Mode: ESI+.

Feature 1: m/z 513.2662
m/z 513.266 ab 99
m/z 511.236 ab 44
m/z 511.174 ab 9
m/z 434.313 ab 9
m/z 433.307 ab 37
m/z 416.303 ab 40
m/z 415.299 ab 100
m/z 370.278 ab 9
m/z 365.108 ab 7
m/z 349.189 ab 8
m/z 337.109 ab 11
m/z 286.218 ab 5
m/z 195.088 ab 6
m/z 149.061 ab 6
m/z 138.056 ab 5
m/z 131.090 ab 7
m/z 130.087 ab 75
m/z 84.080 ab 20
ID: Neutral losses: SO3 to 433.307. Low-mass fragments fit 84.080 C5H10N+. Formula: undetermined. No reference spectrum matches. RT 145 s.

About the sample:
Species: Homo sapiens
Acquired on: maXis
Preparation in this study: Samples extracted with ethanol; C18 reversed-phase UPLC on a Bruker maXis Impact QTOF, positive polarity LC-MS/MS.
Method: C18 RP-UPLC maXis Impact positive mode
Clinical group: healthy late preterm infant
Material: feces
MassIVE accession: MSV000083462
